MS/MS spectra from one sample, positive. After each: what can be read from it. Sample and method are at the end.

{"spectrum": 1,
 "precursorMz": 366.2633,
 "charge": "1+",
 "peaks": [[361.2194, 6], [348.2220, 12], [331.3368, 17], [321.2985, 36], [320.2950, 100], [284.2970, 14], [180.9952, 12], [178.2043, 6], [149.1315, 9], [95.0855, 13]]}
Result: Tentative composition C21H36NO4+. This scan alone may not settle the call. Observed at 32.6 min.

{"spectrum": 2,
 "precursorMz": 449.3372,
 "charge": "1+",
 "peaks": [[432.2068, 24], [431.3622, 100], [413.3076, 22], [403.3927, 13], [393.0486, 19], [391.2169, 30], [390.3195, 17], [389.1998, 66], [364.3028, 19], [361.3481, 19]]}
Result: Tentative composition C26H45N2O4+. This scan alone may not settle the call. Much of the strong signal is not assigned to this ion. Observed at 32.1 min.

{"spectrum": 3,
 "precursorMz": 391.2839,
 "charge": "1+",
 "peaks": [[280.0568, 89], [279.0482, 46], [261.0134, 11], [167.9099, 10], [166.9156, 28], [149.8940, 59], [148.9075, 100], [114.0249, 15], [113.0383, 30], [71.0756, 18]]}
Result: Tentative composition C24H39O4+. Much of the strong signal is not assigned to this ion. Observed at 31.8 min.

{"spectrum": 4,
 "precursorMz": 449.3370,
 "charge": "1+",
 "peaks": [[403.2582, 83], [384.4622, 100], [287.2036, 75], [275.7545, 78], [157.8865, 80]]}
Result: Tentative composition C26H45N2O4+. This scan alone may not settle the call. Observed at 31.9 min.

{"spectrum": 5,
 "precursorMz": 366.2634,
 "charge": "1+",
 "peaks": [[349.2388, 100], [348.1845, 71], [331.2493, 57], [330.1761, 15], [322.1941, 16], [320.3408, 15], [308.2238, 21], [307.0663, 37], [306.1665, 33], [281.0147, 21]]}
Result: Composition C21H36NO4+; not identified further. Much of the strong signal is not assigned to this ion. Observed at 31.7 min.

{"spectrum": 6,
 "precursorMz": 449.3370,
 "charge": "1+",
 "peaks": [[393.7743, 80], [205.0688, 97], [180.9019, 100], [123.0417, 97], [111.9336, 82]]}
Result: Tentative composition C26H45N2O4+. This scan alone may not settle the call. Observed at 32.3 min.

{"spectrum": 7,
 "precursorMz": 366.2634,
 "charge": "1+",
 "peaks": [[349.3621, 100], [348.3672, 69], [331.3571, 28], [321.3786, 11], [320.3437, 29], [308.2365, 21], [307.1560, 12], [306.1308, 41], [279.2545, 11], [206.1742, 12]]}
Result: Tentative composition C21H36NO4+. Much of the strong signal is not assigned to this ion. Observed at 32.1 min.

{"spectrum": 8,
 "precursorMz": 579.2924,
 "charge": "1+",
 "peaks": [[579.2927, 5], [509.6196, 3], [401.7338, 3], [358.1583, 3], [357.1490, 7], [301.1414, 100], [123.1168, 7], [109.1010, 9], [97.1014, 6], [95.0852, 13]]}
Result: Tentative composition C32H44NaO8+. (p = 0.59). Observed at 32.0 min.

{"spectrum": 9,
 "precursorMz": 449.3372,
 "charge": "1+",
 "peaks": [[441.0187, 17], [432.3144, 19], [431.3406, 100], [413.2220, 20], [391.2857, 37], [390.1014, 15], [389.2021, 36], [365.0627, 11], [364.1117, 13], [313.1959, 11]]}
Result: Tentative composition C26H45N2O4+. This scan alone may not settle the call. Much of the strong signal is not assigned to this ion. Observed at 32.5 min.

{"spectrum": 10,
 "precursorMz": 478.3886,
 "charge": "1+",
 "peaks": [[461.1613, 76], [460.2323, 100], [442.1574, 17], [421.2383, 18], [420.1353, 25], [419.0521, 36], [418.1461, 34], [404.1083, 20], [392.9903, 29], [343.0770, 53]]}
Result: Tentative composition C29H52NO4+. Much of the strong signal is not assigned to this ion. Observed at 32.0 min.

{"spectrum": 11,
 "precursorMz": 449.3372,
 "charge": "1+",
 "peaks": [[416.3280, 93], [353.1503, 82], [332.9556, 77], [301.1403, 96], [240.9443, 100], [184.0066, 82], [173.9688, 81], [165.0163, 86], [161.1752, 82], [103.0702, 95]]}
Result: Tentative composition C26H45N2O4+. This scan alone may not settle the call. Observed at 32.5 min.

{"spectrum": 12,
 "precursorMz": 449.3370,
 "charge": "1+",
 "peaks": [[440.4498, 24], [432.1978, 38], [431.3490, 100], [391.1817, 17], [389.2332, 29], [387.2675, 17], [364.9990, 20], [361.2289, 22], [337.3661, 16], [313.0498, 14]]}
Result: Tentative composition C26H45N2O4+. This scan alone may not settle the call. Much of the strong signal is not assigned to this ion. Observed at 31.5 min.

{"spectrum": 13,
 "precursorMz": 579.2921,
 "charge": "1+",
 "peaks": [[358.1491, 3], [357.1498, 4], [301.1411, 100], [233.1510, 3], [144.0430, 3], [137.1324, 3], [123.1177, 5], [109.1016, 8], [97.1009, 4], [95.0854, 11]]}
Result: Likely formula C16H22O4 ([2M+Na]+, ion C32H44NaO8+). Class: Benzene and substituted derivatives. This ion alone may not settle the call. (p = 0.86). Observed at 31.8 min.

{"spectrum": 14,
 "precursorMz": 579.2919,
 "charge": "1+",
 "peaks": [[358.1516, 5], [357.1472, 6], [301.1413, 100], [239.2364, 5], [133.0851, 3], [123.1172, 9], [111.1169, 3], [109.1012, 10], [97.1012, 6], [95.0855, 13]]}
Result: Tentative composition C32H44NaO8+. (p = 0.59). Observed at 32.2 min.

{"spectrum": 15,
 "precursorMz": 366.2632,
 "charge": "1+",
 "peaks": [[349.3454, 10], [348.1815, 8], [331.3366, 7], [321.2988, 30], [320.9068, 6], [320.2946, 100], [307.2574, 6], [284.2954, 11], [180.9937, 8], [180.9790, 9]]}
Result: Tentative composition C21H36NO4+. This scan alone may not settle the call. Observed at 32.3 min.

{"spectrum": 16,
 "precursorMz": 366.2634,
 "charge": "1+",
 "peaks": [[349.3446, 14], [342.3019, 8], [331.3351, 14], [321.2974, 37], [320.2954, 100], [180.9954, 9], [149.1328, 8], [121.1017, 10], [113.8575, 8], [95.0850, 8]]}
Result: Tentative composition C21H36NO4+. This scan alone may not settle the call. Observed at 31.7 min.

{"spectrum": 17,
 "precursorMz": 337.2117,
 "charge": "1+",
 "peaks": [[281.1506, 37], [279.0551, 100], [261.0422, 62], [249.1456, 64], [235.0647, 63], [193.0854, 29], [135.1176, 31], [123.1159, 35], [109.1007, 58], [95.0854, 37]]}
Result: Tentative composition C18H29N2O4+. This scan alone may not settle the call. Observed at 31.6 min.

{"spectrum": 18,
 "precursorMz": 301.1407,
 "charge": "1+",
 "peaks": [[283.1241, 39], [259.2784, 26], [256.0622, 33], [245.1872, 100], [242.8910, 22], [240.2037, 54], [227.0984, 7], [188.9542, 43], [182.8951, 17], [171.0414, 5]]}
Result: Tentative composition C16H22NaO4+. This scan alone may not settle the call. Much of the strong signal is not assigned to this ion. Observed at 32.7 min.

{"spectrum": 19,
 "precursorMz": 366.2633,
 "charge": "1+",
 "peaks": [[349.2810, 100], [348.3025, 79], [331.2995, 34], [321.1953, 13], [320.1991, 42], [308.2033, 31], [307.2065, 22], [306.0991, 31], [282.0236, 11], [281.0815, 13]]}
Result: Tentative composition C21H36NO4+. Much of the strong signal is not assigned to this ion. Observed at 32.6 min.

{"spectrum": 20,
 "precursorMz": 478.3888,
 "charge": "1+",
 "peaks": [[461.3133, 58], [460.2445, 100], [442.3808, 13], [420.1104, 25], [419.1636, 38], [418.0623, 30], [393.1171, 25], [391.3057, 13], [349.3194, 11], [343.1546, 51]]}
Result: Tentative composition C29H52NO4+. Much of the strong signal is not assigned to this ion. Observed at 32.2 min.

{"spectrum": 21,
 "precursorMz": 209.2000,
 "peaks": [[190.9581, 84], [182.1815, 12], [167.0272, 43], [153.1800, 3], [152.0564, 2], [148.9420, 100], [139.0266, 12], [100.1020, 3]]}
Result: Reads as siloxane background ion. This scan alone may not settle the call. (p = 0.93). Observed at 32.6 min.

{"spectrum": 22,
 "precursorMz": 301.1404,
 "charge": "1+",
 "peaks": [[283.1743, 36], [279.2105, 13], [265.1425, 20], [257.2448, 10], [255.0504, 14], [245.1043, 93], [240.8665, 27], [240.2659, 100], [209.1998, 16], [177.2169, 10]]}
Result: Tentative composition C16H22NaO4+. This scan alone may not settle the call. Much of the strong signal is not assigned to this ion. Observed at 31.6 min.

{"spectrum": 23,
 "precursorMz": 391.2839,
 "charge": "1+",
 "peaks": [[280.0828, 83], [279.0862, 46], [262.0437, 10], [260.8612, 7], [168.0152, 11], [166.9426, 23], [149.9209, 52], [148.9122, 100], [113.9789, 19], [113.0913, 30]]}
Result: Tentative composition C24H39O4+. This scan alone may not settle the call. Much of the strong signal is not assigned to this ion. Observed at 32.6 min.

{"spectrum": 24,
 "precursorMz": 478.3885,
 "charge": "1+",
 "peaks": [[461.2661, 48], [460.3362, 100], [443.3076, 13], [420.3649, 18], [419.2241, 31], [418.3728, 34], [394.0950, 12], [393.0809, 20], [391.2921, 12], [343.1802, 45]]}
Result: Tentative composition C29H52NO4+. Much of the strong signal is not assigned to this ion. Observed at 31.7 min.

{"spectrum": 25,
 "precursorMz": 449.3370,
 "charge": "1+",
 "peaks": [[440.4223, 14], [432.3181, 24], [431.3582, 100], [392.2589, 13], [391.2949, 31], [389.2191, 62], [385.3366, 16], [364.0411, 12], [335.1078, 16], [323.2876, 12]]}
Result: Tentative composition C26H45N2O4+. This scan alone may not settle the call. Much of the strong signal is not assigned to this ion. Observed at 31.9 min.

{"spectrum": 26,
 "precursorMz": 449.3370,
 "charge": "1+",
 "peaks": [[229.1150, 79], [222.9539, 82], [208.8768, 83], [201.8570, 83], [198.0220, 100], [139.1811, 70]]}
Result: Tentative composition C26H45N2O4+. This scan alone may not settle the call. Observed at 32.7 min.

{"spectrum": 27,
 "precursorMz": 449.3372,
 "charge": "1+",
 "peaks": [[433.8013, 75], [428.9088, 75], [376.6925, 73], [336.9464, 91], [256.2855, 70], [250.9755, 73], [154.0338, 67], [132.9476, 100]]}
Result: Tentative composition C26H45N2O4+. This scan alone may not settle the call. Observed at 32.1 min.

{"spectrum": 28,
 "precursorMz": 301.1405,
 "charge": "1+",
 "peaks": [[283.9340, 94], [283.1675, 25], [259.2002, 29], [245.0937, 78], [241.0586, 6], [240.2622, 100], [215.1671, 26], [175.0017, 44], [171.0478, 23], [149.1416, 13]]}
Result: Tentative composition C16H22NaO4+. This scan alone may not settle the call. Much of the strong signal is not assigned to this ion. Observed at 32.5 min.

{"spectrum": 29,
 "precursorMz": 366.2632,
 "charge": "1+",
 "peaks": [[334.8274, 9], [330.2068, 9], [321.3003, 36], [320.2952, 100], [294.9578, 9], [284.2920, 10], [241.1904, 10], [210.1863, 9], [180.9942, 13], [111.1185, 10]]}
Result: Tentative composition C21H36NO4+. This scan alone may not settle the call. Observed at 31.9 min.

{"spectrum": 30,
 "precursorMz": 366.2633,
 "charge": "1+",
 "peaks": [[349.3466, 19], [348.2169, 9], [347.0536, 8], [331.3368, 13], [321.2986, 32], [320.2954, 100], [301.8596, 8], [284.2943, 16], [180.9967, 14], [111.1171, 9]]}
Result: Tentative composition C21H36NO4+. This scan alone may not settle the call. Observed at 31.5 min.

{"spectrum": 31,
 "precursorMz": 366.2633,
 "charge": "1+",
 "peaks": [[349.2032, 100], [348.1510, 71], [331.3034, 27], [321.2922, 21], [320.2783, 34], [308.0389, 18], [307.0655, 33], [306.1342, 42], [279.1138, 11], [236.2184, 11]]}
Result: Tentative composition C21H36NO4+. This scan alone may not settle the call. Much of the strong signal is not assigned to this ion. Observed at 31.5 min.

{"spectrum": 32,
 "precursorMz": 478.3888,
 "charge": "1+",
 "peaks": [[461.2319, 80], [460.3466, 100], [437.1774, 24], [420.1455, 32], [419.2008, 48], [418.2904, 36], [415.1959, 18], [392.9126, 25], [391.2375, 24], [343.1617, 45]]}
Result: Tentative composition C29H52NO4+. Much of the strong signal is not assigned to this ion. Observed at 32.6 min.

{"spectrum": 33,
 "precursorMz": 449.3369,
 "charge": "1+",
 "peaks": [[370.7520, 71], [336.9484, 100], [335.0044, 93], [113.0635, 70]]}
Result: Tentative composition C26H45N2O4+. This scan alone may not settle the call. Observed at 31.7 min.

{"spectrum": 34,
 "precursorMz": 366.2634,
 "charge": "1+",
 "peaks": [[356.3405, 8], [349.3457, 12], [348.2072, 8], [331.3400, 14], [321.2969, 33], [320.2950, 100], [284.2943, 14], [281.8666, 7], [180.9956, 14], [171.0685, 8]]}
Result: Tentative composition C21H36NO4+. This scan alone may not settle the call. Observed at 32.1 min.

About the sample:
Organism or sample type: Homo sapiens
MS platform: LTQ Velos ETD
This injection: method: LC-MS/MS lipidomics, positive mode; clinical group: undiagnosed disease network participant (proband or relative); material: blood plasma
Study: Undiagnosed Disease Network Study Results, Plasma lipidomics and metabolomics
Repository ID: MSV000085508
